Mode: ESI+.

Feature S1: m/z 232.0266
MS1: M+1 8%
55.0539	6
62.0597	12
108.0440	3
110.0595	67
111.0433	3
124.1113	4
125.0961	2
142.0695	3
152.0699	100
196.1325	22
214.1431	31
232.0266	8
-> Losses from the precursor: SO3 to 152.0699. [M+H]+ of C8H9NO5S, probably Paracetamol sulfate, CC(=O)Nc1ccc(OS(=O)(=O)O)cc1. Retention time: 2.6 min. CE 35.
Candidates for C8H9NO5S [M+H]+, with the chance of each: Paracetamol sulfate, CC(=O)Nc1ccc(OS(=O)(=O)O)cc1: 0.73 | none of these: 0.27

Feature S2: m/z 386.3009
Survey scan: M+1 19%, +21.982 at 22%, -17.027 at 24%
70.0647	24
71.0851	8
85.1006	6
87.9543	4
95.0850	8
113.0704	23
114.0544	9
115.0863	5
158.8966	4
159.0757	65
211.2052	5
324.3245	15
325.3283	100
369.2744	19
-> Losses from the precursor: NH3 to 369.2744. Assigned ions: 159.0757 C6H11N2O3+, 70.0647 C4H8N+. Likely formula C20H39N3O4 ([M+H]+, ion C20H40N3O4+). Retention time: 2.5 min. CE 35.

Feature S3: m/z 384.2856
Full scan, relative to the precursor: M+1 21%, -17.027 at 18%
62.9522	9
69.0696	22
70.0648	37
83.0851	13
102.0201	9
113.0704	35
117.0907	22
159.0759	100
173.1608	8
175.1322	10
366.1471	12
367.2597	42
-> Tentative composition C20H38N3O4+. Retention time: 2.5 min. CE 35.

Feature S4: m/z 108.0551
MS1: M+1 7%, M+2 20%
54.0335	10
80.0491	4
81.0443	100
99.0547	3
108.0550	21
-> Losses from the precursor: HCN to 81.0443. Peaks explained: 81.0443 C4H5N2+, 54.0335 C3H4N+. Likely formula C5H5N3 ([M+H]+, ion C5H6N3+). Retention time: 2.4 min. CE 35.
Candidates for C5H5N3 [M+H]+, with the chance of each: 2-(1H-pyrazol-5-yl)acetonitrile, N#CCc1ccn[nH]1: 0.07 | 2-(1H-imidazol-5-yl)acetonitrile, N#CCc1cnc[nH]1: 0.07 | none of these: 0.86

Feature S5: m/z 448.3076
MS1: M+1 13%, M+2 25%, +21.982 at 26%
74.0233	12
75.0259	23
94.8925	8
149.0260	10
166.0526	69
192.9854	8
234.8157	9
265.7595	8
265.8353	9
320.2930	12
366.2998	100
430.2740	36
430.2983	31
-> Fragment formulas: 166.0526 C5H12NO3S+, 75.0259 C3H7S+. Tentative composition C23H46NO5S+. Retention time: 2.5 min. CE 35.
Candidates for C23H45NO5S [M+H]+, with the chance of each: CCCCCCCCCCCCCCCC(O)CC(=O)NC(CCS(C)=O)C(=O)O (in silico): 0.09 | CCCCCCCCCCCCCCCCC(O)C(=O)NC(CCS(C)=O)C(=O)O (in silico): 0.04 | none of these: 0.87

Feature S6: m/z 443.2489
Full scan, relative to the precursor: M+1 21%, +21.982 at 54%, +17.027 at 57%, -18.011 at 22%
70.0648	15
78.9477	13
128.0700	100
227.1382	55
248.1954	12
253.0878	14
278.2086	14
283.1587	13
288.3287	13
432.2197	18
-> Formula candidates: C20H35N4O7+ 0.15. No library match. Retention time: 2.5 min. CE 35.

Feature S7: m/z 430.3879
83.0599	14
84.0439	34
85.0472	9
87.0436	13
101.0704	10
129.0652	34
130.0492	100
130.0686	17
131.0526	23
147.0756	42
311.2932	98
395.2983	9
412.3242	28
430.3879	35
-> Tentative composition C25H52NO4+. A better scan would help confirm this. The spectrum may be mixed. Retention time: 2.5 min. CE 35.

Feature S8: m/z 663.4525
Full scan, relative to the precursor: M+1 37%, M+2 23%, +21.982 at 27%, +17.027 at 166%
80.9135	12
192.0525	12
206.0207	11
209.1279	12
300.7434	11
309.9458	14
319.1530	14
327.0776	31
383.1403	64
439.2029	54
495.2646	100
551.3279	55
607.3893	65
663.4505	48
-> Losses from the precursor: C4H8 to 607.3893. Fragment formulas: 607.3893 C38H56O4P+, 495.2646 C30H40O4P+. Likely Tris(2,4-di-tert-butylphenyl)phosphate, CC(C)(C)c1ccc(OP(=O)(Oc2ccc(C(C)(C)C)cc2C(C)(C)C)Oc2ccc(C(C)(C)C)cc2C(C)(C)C)c(C(C)(C)C)c1 or a close isomer (C42H63O4P, [M+H]+). Retention time: 2.5 min. CE 35.

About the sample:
Organism: Homo sapiens
MS platform: Obitrap ID-X Tribrid
Clinical group: deceased body donor
Material: tibial bone
Decomposition stage: Fresh
Method: HILIC, positive ESI, metabolomics
Time: 2-10 days (fresh, pre-placement)
Project: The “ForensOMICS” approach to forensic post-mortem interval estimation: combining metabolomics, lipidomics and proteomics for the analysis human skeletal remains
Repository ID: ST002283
